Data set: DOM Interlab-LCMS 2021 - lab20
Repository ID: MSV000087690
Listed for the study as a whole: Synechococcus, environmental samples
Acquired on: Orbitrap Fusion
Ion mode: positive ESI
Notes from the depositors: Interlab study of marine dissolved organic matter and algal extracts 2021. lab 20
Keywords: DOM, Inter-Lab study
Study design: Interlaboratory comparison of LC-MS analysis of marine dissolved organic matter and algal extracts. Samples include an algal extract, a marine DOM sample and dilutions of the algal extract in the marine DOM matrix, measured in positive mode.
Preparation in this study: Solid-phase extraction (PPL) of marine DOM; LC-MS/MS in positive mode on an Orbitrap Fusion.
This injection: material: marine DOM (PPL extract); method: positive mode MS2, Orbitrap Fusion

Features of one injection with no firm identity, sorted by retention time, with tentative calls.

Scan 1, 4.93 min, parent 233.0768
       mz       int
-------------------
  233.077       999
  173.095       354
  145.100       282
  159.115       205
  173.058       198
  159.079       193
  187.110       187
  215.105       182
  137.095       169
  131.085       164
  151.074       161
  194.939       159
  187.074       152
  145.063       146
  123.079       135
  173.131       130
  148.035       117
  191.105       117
Ion formula probably C11H14NaO4+. This spectrum alone may not be enough to confirm it.

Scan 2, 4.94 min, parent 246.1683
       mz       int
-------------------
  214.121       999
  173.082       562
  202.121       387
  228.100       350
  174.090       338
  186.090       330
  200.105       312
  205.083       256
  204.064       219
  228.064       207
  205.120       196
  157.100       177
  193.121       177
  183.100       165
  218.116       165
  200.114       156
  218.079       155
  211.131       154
Precursor loses H2O + NH3 to 211.131. Main product ions: 193.121 C12H17O2+, 183.100 C10H15O3+, 157.100 C12H13+. Ion formula probably C12H24NO4+.

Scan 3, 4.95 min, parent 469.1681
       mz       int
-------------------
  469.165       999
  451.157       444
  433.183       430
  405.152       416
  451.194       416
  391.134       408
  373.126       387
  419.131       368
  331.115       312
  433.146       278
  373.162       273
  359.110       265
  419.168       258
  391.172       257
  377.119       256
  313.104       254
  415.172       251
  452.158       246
Precursor loses H2O to 451.157, 2 H2O to 433.146, CH2O2 + H2O to 405.152. Ion formula probably C22H29O11+.

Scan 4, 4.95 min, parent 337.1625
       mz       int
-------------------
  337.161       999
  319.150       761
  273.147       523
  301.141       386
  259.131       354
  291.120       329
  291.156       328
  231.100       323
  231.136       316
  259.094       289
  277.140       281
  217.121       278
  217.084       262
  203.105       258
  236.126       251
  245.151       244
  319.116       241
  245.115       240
Precursor loses 2 H2O to 301.141, CH2O2 to 291.156, C2H6O to 291.120, CH2O2 + H2O to 273.147. Fragments: 301.141 C18H21O4+, 273.147 C17H21O3+. Ion C18H25O6+, likely [M+H]+ of C18H24O6; structure open.

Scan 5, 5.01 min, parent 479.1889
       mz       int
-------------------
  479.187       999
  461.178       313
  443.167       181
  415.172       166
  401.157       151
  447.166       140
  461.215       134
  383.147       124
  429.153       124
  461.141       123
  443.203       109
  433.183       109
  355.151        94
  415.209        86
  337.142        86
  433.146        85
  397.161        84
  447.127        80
Precursor loses H2O to 461.178, 2 H2O to 443.167, CH2O2 to 433.183, CH2O2 + H2O to 415.172. Fragments: 461.178 C24H29O9+, 443.167 C24H27O8+, 415.172 C23H27O7+, 401.157 C22H25O7+. Ion C24H31O10+, likely [M+H]+ of C24H30O10; structure open.

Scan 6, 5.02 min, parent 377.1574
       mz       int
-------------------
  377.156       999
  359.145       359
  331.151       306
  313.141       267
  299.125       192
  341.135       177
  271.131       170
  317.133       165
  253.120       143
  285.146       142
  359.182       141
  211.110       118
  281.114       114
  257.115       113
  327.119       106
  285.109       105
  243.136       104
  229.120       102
Precursor loses 2 H2O to 341.135, CH2O2 to 331.151, CH2O2 + H2O to 313.141. Peaks explained: 341.135 C20H21O5+, 331.151 C19H23O5+, 313.141 C19H21O4+, 299.125 C18H19O4+. Ion C20H25O7+, likely [M+H]+ of C20H24O7; structure open.

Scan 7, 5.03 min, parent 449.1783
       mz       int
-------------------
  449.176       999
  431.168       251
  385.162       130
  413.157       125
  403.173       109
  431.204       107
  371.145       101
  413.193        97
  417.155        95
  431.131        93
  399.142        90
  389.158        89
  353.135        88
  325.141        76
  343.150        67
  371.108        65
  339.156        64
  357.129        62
Precursor loses H2O to 431.168, 2 H2O to 413.157, CH2O2 to 403.173, CH2O2 + H2O to 385.162. Main product ions: 413.157 C23H25O7+, 403.173 C22H27O7+, 385.162 C22H25O6+. Ion C23H29O9+, likely [M+H]+ of C23H28O9; structure open.

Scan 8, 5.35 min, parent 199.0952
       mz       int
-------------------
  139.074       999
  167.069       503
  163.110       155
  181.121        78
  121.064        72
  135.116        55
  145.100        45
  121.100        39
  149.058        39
Precursor loses CH4O to 167.069, C2H4O2 to 139.074. Fragment formulas: 167.069 C9H11O3+, 139.074 C8H11O2+. Ion C10H15O4+, likely [M+H]+ of C10H14O4; structure open.

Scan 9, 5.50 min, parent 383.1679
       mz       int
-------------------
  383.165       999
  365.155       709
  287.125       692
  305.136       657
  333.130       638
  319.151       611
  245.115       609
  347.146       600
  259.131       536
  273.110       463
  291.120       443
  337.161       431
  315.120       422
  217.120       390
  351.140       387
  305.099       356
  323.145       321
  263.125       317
Precursor loses CH4O to 351.140, 2 H2O to 347.146, CH2O2 + H2O to 319.151. Assigned ions: 333.130 C18H21O6+, 305.136 C17H21O5+, 287.125 C17H19O4+. Ion C19H27O8+, likely [M+H]+ of C19H26O8; structure open.

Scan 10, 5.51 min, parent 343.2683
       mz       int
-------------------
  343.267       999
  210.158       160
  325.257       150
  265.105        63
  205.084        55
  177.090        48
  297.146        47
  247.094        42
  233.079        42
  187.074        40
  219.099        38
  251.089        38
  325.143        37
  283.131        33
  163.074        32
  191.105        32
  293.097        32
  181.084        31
Precursor loses H2O to 325.257.

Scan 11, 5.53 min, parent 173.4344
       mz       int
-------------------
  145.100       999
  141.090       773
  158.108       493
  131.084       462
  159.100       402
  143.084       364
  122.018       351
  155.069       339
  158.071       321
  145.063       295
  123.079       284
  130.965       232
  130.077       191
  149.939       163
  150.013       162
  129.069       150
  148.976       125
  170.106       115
Unassigned.

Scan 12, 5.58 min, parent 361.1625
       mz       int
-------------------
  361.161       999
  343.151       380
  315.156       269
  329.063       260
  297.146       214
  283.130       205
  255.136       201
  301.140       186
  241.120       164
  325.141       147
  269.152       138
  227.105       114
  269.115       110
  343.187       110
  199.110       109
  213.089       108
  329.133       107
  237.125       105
Precursor loses H2O to 343.151, CH2O2 to 315.156, C2H4O2 to 301.140, CH2O2 + H2O to 297.146. Fragment formulas: 343.151 C20H23O5+, 315.156 C19H23O4+, 297.146 C19H21O3+. Ion C20H25O6+, likely [M+H]+ of C20H24O6; structure open.

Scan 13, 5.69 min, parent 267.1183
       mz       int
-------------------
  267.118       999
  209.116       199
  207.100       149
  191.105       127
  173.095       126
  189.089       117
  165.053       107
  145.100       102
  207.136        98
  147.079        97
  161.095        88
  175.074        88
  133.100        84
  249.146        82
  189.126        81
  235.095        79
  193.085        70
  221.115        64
Fragments: 209.116 C12H17O3+, 207.100 C12H15O3+, 191.105 C12H15O2+, 173.095 C12H13O+. Ion C12H20NaO5+, likely [M+Na]+ of C12H20O5; structure open.

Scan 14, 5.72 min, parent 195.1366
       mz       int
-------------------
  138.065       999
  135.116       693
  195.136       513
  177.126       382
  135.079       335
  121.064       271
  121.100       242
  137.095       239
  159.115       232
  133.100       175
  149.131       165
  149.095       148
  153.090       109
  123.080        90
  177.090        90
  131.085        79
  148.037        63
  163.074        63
Precursor loses H2O to 177.126, 2 H2O to 159.115, CH2O2 to 149.131, C2H4O2 to 135.116. Peaks explained: 177.126 C12H17O+, 137.095 C9H13O+, 135.116 C10H15+, 135.079 C9H11O+, 121.100 C9H13+, 121.064 C8H9O+. The ion is C12H19O2+.

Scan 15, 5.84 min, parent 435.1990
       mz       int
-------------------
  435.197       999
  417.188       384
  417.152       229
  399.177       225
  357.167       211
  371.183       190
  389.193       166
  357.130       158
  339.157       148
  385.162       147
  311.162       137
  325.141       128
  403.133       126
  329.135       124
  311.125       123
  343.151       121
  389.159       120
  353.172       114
Precursor loses H2O to 417.188, 2 H2O to 399.177, CH2O2 to 389.193, CH2O2 + H2O to 371.183. Assigned ions: 417.188 C23H29O7+, 399.177 C23H27O6+, 357.167 C21H25O5+. Ion C23H31O8+, likely [M+H]+ of C23H30O8; structure open.

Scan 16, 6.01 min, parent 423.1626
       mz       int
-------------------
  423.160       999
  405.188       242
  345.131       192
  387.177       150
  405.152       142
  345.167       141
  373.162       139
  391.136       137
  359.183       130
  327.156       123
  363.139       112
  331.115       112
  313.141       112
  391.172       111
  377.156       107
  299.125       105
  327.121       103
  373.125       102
Precursor loses H2O to 405.152, CH4O to 391.136, CH2O2 to 377.156. Assigned ions: 405.152 C21H25O8+, 345.167 C20H25O5+, 345.131 C19H21O6+. Ion C21H27O9+, likely [M+H]+ of C21H26O9; structure open.

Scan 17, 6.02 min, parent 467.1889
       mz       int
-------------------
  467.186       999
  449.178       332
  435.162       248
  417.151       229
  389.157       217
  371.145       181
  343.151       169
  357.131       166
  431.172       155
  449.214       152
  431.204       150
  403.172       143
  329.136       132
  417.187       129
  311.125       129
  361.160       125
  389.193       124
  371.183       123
Precursor loses H2O to 449.178, CH4O to 435.162, CH2O2 + H2O to 403.172. Assigned ions: 449.178 C23H29O9+, 435.162 C22H27O9+, 417.151 C22H25O8+, 389.157 C21H25O7+. Ion C23H31O10+, likely [M+H]+ of C23H30O10; structure open.

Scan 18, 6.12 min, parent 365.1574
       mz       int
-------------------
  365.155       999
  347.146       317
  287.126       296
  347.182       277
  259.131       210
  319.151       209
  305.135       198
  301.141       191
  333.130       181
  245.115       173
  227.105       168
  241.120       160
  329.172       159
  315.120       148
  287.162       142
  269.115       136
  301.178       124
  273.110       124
Precursor loses H2O to 347.146, CH2O2 to 319.151, CH2O2 + H2O to 301.141. Peaks explained: 347.146 C19H23O6+, 287.126 C17H19O4+. Ion C19H25O7+, likely [M+H]+ of C19H24O7; structure open.

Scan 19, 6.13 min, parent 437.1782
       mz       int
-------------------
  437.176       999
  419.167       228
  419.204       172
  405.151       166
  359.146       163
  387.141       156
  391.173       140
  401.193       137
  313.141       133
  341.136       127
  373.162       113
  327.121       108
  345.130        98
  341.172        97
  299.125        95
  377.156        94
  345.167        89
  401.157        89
Precursor loses H2O to 419.167, CH4O to 405.151, CH2O2 to 391.173, CH2O2 + H2O to 373.162. Peaks explained: 419.167 C22H27O8+, 405.151 C21H25O8+, 387.141 C21H23O7+, 359.146 C20H23O6+. Ion C22H29O9+, likely [M+H]+ of C22H28O9; structure open.

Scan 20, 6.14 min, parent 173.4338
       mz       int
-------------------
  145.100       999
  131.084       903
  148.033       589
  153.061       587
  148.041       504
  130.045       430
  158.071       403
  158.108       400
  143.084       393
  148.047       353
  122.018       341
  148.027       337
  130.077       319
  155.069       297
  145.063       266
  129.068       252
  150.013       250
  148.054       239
Not annotated.

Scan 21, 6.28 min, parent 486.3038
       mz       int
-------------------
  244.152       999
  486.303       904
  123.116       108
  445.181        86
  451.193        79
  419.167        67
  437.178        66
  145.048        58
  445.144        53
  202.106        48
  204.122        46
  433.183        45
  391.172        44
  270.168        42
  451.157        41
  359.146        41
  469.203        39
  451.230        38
Low-mass fragments fit 145.048 C6H9O4+, 123.116 C9H15+. Formula candidates: C25H44NO8+ (45% of fragment height).

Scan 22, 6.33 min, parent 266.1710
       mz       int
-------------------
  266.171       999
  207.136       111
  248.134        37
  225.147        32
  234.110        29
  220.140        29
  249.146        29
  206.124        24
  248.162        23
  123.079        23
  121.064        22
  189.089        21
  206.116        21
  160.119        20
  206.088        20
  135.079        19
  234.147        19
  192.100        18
Ion formula probably C13H25NNaO3+. This ion alone may not settle the call.

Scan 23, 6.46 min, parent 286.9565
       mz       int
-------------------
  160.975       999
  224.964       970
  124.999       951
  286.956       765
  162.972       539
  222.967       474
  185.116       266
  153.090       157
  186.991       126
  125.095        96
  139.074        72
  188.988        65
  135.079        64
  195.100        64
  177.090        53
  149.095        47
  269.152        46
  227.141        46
No annotation.

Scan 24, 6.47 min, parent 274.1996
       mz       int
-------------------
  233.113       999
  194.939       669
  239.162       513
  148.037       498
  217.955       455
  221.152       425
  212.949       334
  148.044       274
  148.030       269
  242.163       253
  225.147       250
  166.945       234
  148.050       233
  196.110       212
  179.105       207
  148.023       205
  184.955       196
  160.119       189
Precursor loses H2O + NH3 to 239.162. Assigned ions: 239.162 C14H23O3+, 221.152 C14H21O2+. Ion formula probably C14H28NO4+. Some main peaks are unassigned, so the spectrum may be mixed.

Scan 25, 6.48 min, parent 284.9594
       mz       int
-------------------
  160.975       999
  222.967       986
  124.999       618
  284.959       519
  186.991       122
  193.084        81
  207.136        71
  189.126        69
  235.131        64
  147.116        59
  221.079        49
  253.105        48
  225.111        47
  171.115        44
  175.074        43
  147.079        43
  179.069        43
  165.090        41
Ion C6H13Cl3O4P+, likely [M+H]+ of C6H12Cl3O4P; structure open.
